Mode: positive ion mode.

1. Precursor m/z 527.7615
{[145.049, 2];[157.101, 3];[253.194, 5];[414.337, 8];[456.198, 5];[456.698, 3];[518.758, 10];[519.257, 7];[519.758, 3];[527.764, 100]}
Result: Fragments with one fitting formula: 157.101 C12H13+. Retention 182 s.

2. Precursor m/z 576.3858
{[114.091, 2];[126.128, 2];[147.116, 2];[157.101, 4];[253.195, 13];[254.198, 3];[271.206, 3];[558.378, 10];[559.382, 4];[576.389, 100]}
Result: Tentatively 3beta-{O-glucopyranosyloxy}-22alphaN-spirosol-5-ene, CC1CCC2(NC1)OC1CC3C4CC=C5CC(OC6OC(CO)C(O)C(O)C6O)CCC5(C)C4CCC3(C)C1C2C or a related isomer (C33H53NO7, [M+H]+). Class: Steroids and steroid derivatives. Retention 183 s.
Peak assignments: 576.389: C33H54NO7+ (precursor); 558.378: C33H52NO6+ (H2O lost); 271.206: C19H27O+; 253.195: C19H25+; 157.101: C12H13+; 147.116: C11H15+; 126.128: C8H16N+; 114.091: C6H12NO+
Chance of each structure for C33H53NO7 [M+H]+: 3beta-{O-glucopyranosyloxy}-22alphaN-spirosol-5-ene, CC1CCC2(NC1)OC1CC3C4CC=C5CC(OC6OC(CO)C(O)C(O)C6O)CCC5(C)C4CCC3(C)C1C2C: 0.57; other: 0.43

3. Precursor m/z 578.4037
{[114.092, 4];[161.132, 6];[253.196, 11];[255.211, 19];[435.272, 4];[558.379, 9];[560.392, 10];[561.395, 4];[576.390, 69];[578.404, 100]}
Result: Ion C33H56NO7+, likely [M+H]+ of C33H55NO7; structure open. Retention 186 s.

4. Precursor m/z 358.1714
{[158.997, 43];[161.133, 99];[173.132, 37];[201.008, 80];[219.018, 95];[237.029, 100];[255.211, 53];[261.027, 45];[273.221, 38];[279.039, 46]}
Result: Probably not a sample metabolite as such: calcium adduct ion, CaC10H30N4O7+. Retention 189 s.

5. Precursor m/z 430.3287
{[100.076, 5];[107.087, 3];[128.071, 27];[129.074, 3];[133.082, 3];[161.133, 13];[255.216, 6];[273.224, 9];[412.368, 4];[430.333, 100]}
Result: Best ion formula, uncertain: C27H44NO3+. This scan alone may not settle the call. Retention 206 s.
Peak assignments: 430.333: C27H44NO3+ (precursor); 161.133: C12H17+; 128.071: C6H10NO2+; 100.076: C5H10NO+

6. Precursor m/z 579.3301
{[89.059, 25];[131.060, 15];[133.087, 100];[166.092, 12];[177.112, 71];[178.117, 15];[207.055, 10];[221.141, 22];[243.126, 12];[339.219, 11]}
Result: Fragments with one fitting formula: 131.060 C8H7N2+, 89.059 C4H9O2+. Retention 226 s.

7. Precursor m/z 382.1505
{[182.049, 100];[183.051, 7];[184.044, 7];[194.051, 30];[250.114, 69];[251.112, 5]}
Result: [M+H]+ of C16H23N5O4S, probably CSc1nc(NCC=C(C)C)c2ncn(C3OC(CO)C(O)C3O)c2n1. Class: Purine nucleosides. Retention 242 s.
Peak assignments: 250.114: C13H18N2OS+•; 194.051: C9H10N2OS+•; 182.049: C6H8N5S+
Chance of each structure for C16H23N5O4S [M+H]+: CSc1nc(NCC=C(C)C)c2ncn(C3OC(CO)C(O)C3O)c2n1: 0.74; other: 0.26

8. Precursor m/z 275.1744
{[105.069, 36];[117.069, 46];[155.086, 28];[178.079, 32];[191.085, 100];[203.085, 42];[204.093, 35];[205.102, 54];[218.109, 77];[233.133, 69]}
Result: Fragments with one fitting formula: 155.086 C12H11+, 117.069 C9H9+, 105.069 C8H9+. Retention 245 s.

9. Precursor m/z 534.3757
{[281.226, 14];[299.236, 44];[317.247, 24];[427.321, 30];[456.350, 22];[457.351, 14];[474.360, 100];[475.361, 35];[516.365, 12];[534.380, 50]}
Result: No annotation. Retention 251 s.

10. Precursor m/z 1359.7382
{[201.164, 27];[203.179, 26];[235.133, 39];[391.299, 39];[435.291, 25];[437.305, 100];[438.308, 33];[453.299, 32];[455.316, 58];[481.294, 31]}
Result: [M+H]+ of C72H110O24; probably Coreanoside F1, CC1CCC2(C(=O)OC3OC(CO)C(O)C(O)C3O)CCC3(C)C(=CCC4C5(C)CC(O)C(O)C(C)(C(=O)OC6C(O)CC7(C)C(CCC8(C)C7CC=C7C9C(C(=O)OC%10OC(CO)C(O)C(O)C%10O)(CCC(C)C9(C)O)CCC78C)C6(CO)C(=O)O)C5CCC43C)C2C1(C)O or a near isomer. Retention 257 s.
Peak assignments: 481.294: C30H41O5+; 455.316: C29H43O4+; 453.299: C29H41O4+; 437.305: C29H41O3+; 391.299: C28H39O+; 235.133: C14H19O3+; 203.179: C15H23+; 201.164: C15H21+
Chance of each structure for C72H110O24 [M+H]+: Coreanoside F1, CC1CCC2(C(=O)OC3OC(CO)C(O)C(O)C3O)CCC3(C)C(=CCC4C5(C)CC(O)C(O)C(C)(C(=O)OC6C(O)CC7(C)C(CCC8(C)C7CC=C7C9C(C(=O)OC%10OC(CO)C(O)C(O)C%10O)(CCC(C)C9(C)O)CCC78C)C6(CO)C(=O)O)C5CCC43C)C2C1(C)O: 0.26; CC1(C)CCC2(C(=O)OC3OC(CO)C(O)C(O)C3O)CCC3(C)C(=CCC4C5(C)CC(O)C(O)C(C)(C(=O)OC6C(O)CC7(C)C(CCC8(C)C7CC=C7C9C(O)C(C)(C)CCC9(C(=O)OC9OC(CO)C(O)C(O)C9O)CCC78C)C6(CO)C(=O)O)C5CCC43C)C2C1O: 0.07; other: 0.67

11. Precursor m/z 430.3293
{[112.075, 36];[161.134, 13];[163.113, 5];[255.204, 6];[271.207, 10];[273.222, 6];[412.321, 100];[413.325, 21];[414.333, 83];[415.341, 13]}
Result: Ion formula C27H44NO3+; adduct and structure open. This scan alone may not settle the call. Retention 260 s.

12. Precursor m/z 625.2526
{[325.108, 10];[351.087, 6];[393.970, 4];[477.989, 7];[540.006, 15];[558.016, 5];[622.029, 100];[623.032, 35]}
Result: Best ion formula, uncertain: C36H37N2O8+. Some main peaks are unassigned, so the spectrum may be mixed. Retention 278 s.

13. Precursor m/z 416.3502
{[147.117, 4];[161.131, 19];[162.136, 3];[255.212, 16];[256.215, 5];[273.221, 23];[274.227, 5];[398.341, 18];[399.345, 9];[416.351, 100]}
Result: [M+H]+ of C27H45NO2; best candidate, uncertain: Tomatidine, CC1CCC2(NC1)OC1CC3C4CCC5CC(O)CCC5(C)C4CCC3(C)C1C2C. Class: Steroids and steroid derivatives. This scan alone may not settle the call. Retention 288 s.
Peak assignments: 416.351: C27H46NO2+ (precursor); 398.341: C27H44NO+ (H2O lost); 273.221: C19H29O+; 161.131: C12H17+; 147.117: C11H15+
Chance of each structure for C27H45NO2 [M+H]+: Tomatidine, CC1CCC2(NC1)OC1CC3C4CCC5CC(O)CCC5(C)C4CCC3(C)C1C2C: 0.54; C=C(CN)CCC1OC2CC3C4CCC5CC(O)CCC5(C)C4CCC3(C)C2C1C: 0.03; other: 0.43

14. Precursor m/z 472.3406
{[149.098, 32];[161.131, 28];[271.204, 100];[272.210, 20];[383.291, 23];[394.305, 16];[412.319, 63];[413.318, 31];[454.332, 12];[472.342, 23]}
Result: Best ion formula, uncertain: C29H46NO4+. This scan alone may not settle the call. Retention 308 s.

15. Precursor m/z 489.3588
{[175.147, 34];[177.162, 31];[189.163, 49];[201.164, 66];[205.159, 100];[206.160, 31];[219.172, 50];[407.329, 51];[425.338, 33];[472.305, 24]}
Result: Not annotated. Retention 342 s.

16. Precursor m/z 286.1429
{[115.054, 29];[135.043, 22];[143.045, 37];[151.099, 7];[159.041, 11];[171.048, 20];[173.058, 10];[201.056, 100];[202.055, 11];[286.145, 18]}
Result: Best ion formula, uncertain: C17H20NO3+. This scan alone may not settle the call. Retention 349 s.

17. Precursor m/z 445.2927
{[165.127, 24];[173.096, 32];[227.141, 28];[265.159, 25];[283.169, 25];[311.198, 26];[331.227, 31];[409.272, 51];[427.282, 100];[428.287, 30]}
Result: Ion C27H41O5+, likely [M+H]+ of C27H40O5; structure open. Retention 373 s.
Peak assignments: 427.282: C27H39O4+ (H2O lost); 409.272: C27H37O3+ (2 H2O lost); 331.227: C21H31O3+; 283.169: C19H23O2+; 173.096: C12H13O+; 165.127: C11H17O+
Chance of each structure for C27H40O5 [M+H]+: CC1CCC2(OC1)OC1CC3C4CCC5=CC(O)C(O)CC5(C)C4CC(=O)C3(C)C1C2C: 0.10; CC1CCC2(OC1)OC1CC3C4CCC5CC(=O)CCC5(C)C4CC(=O)C3(C)C1(O)C2C: 0.05; other: 0.85

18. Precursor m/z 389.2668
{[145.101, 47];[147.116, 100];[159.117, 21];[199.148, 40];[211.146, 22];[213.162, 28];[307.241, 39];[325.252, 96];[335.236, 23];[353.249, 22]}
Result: Tentatively 3,12-Diketocholanic acid, CC(CCC(=O)O)C1CCC2C3CCC4CC(=O)CCC4(C)C3CC(=O)C12C or a related isomer (C24H36O4, [M+H]+). Class: Steroids and steroid derivatives. Retention 380 s.
Peak assignments: 353.249: C24H33O2+ (2 H2O lost); 335.236: C24H31O+ (3 H2O lost); 325.252: C23H33O+ (CH2O2 + H2O lost); 307.241: C23H31+ (CH6O4 lost); 199.148: C15H19+; 159.117: C12H15+; 147.116: C11H15+; 145.101: C11H13+
Chance of each structure for C24H36O4 [M+H]+: 3,12-Diketocholanic acid, CC(CCC(=O)O)C1CCC2C3CCC4CC(=O)CCC4(C)C3CC(=O)C12C: 0.40; 7,12-Dioxo-5beta-cholan-24-oic acid, CC(CCC(=O)O)C1CCC2C3C(=O)CC4CCCCC4(C)C3CC(=O)C12C: 0.03; other: 0.57

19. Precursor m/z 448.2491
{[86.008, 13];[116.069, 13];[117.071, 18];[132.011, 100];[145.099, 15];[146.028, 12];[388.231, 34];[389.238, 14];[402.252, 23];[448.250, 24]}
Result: Precursor loses C2H4O2 to 388.231. Retention 383 s.

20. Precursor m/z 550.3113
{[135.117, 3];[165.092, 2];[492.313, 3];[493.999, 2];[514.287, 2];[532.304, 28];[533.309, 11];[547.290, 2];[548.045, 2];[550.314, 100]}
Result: Ion C31H45NNaO6+, likely [M+Na]+ of C31H45NO6; structure open. Retention 431 s.
Peak assignments: 550.314: C31H45NNaO6+ (precursor); 532.304: C31H43NNaO5+ (H2O lost); 135.117: C10H15+

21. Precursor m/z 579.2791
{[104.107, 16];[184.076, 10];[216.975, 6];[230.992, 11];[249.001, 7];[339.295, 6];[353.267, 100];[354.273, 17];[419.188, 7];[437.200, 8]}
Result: A weak lead: SQMG 16:0, C25H48O11S, [M+Na]+. Retention 438 s.
Peak assignments: 419.188: C17H32NaO10+

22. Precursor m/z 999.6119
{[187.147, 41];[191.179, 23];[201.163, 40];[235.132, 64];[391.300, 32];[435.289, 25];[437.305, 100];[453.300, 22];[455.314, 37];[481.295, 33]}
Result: No confident match or formula. Retention 444 s.

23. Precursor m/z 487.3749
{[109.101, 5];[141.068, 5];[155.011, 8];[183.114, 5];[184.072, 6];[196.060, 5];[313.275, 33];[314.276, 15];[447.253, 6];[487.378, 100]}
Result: Best ion formula, uncertain: C29H52NaO4+. This ion alone may not settle the call. Retention 454 s.

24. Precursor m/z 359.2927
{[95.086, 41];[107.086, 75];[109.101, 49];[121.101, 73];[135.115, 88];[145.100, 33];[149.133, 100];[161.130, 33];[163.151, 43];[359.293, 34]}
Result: Tentatively Lithocholic acid, CC(CCC(=O)O)C1CCC2C3CCC4CC(O)CCC4(C)C3CCC12C or a related isomer (C24H40O3, [M+H-H2O]+). Class: Steroids and steroid derivatives. Retention 503 s.
Peak assignments: 359.293: C24H39O2+ (precursor); 149.133: C11H17+; 121.101: C9H13+; 109.101: C8H13+; 107.086: C8H11+; 95.086: C7H11+
Chance of each structure for C24H40O3 [M+H-H2O]+: Lithocholic acid, CC(CCC(=O)O)C1CCC2C3CCC4CC(O)CCC4(C)C3CCC12C: 0.47; CC(CCC(=O)O)C1CCC2C3CCC4CCCC(O)C4(C)C3CCC12C: 0.04; CC(CCC1CCC2C3CCC4CC(O)CCC4(C)C3CCC12C)C(=O)O: 0.03; other: 0.46

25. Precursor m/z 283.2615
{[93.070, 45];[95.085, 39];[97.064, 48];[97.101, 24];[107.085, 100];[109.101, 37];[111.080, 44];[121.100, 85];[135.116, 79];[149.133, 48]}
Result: Ion C18H35O2+, likely [M+H]+ of C18H34O2; structure open. Class: Fatty Acyls. Retention 533 s.
Peak assignments: 149.133: C11H17+; 111.080: C7H11O+; 109.101: C8H13+; 107.085: C8H11+; 97.101: C7H13+; 97.064: C6H9O+; 95.085: C7H11+; 93.070: C7H9+

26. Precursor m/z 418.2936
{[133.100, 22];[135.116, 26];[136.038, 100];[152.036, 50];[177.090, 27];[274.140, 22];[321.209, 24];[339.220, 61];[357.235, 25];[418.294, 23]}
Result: Best ion formula, uncertain: C25H40NO4+. Some main peaks are unassigned, so the spectrum may be mixed. Retention 540 s.

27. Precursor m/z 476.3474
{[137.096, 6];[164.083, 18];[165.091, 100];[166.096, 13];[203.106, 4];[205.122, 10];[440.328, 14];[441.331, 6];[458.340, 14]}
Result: Precursor loses H2O to 458.340, 2 H2O to 440.328. Candidate ion formulas, none certain: C30H47NNaO2+ (68% of fragment height). Retention 547 s.

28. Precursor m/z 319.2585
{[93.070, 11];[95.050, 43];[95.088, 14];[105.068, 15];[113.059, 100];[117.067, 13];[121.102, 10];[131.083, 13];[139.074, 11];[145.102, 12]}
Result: Probably FA 18:1 methyl ester, C19H36O2, as [M+Na]+. This ion alone may not settle the call. Retention 547 s.
Peak assignments: 139.074: C6H12NaO2+; 121.102: C9H13+; 113.059: C6H9O2+; 95.050: C6H7O+; 93.070: C7H9+

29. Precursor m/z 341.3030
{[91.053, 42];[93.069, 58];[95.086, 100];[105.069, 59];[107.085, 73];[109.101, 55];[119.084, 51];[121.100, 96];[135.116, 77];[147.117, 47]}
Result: Ion formula C21H41O3+; adduct and structure open. This scan alone may not settle the call. Retention 557 s.

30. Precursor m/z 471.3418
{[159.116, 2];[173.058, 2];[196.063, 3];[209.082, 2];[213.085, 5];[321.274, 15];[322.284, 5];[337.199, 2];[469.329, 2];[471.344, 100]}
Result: Best ion formula, uncertain: C30H47O4+. This scan alone may not settle the call. Retention 595 s.

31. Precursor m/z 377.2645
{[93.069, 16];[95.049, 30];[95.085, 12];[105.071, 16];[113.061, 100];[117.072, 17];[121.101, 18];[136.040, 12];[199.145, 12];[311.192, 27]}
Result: Best ion formula, uncertain: C23H37O4+. This scan alone may not settle the call. Retention 635 s.

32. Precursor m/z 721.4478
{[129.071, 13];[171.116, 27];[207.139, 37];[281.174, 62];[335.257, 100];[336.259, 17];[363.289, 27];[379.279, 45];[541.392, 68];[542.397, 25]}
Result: No confident match or formula. Retention 644 s.

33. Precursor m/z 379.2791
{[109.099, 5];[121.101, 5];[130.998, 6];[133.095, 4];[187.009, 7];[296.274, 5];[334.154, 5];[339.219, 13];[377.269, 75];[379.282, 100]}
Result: Ion formula C21H40NaO4+; adduct and structure open. This ion alone may not settle the call. Retention 653 s.

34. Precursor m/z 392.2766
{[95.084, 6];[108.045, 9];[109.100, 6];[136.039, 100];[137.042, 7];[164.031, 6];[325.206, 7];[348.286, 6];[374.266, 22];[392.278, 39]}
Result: Best ion formula, uncertain: C23H38NO4+. This scan alone may not settle the call. Retention 678 s.
Peak assignments: 392.278: C23H38NO4+ (precursor); 136.039: C7H6NO2+; 108.045: C6H6NO+

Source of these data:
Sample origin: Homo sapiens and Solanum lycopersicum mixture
Acquired on: maXis
Preparation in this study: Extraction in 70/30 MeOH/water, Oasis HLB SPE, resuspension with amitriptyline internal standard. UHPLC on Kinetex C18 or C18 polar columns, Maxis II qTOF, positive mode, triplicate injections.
Extract: 70/30 methanol/water, SPE Oasis HLB
Material: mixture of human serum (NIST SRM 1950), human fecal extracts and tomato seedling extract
Serum percent: 40
Dataset: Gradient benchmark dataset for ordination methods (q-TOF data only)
